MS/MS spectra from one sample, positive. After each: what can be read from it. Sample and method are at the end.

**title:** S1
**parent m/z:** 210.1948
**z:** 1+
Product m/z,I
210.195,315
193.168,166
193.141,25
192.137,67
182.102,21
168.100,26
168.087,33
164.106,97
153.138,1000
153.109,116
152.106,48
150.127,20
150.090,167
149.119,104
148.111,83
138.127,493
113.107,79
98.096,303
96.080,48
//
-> C12H24N3+; most likely C12H23N3 as [M+H]+. No structure assigned. Estimated probability 0.84. Elutes at 29.9 min.
Peak assignments: 210.195: precursor; 193.168: C12H21N2+ (loss of NH3); 153.138: C9H17N2+ (loss of C3H7N); 149.119: C10H15N+•; 138.127: C9H16N+ (loss of C3H8N2); 113.107: C6H13N2+ (loss of C6H11N); 98.096: C6H12N+; 96.080: C6H10N+

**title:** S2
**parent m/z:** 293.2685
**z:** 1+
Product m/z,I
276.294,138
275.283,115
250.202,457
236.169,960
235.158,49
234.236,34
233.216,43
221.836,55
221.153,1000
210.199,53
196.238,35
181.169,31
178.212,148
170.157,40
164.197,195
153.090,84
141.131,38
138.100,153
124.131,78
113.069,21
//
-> Ion formula C17H33N4+; adduct and structure open. A better scan would help confirm this. Some main peaks are unassigned, so the spectrum may be mixed. Elutes at 27.7 min.

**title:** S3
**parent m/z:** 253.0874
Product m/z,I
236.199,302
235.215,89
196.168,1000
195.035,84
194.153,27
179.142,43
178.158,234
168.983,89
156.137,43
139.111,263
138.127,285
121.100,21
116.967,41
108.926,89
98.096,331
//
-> By mass alone: 139.111 C9H15O+. No formula scored well. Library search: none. Elutes at 29.9 min.

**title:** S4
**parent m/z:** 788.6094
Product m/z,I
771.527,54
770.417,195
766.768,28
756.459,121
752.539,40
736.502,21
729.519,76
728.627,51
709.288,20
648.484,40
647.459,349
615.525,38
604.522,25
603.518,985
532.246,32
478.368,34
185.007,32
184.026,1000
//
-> Best ion formula, uncertain: C44H87NO8P+. Likely class: Glycerophospholipids. Estimated probability 0.64. Elutes at 28.0 min.
Peak assignments: 647.459: C35H68O8P+

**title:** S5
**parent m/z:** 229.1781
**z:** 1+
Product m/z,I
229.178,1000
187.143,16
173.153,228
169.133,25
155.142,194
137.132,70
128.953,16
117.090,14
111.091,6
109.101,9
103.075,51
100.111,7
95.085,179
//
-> Tentatively the lipid MG 10:0 (C13H26O4, [M+H-H2O]+). Estimated probability 0.65. Elutes at 29.1 min.
Peak assignments: 229.178: precursor; 173.153: C10H21O2+ (loss of C3H4O); 155.142: C10H19O+ (loss of C3H6O2); 137.132: C10H17+ (loss of C3H8O3); 117.090: C6H13O2+; 109.101: C8H13+; 103.075: C5H11O2+; 95.085: C7H11+

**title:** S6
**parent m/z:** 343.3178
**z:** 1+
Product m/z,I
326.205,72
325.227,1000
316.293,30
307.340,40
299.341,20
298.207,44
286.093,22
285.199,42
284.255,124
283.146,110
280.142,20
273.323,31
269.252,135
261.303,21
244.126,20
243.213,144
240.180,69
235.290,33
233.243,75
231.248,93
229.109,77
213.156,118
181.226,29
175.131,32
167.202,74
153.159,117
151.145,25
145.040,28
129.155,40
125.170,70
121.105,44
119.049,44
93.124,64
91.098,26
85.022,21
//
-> Best ion formula, uncertain: C21H43O3+. Some main peaks are unassigned, so the spectrum may be mixed. Elutes at 28.8 min.

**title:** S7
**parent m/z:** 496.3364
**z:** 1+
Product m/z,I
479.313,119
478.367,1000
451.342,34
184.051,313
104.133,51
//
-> Ion formula C24H51NO7P+; adduct and structure open. A better scan would help confirm this. Some main peaks are unassigned, so the spectrum may be mixed. Elutes at 29.3 min.

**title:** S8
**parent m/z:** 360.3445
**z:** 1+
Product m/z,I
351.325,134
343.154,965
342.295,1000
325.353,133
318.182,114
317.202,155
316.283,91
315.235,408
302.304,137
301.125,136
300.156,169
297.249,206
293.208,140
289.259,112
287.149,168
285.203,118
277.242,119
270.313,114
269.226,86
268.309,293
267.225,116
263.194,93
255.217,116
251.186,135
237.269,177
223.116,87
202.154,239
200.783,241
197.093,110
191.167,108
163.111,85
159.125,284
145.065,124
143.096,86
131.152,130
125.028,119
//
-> Best ion formula, uncertain: C21H46NO3+. Some main peaks are unassigned, so the spectrum may be mixed. Elutes at 28.8 min.

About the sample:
Sample origin: Mus musculus
Strain: C57BL/6J
Material: lung
Method: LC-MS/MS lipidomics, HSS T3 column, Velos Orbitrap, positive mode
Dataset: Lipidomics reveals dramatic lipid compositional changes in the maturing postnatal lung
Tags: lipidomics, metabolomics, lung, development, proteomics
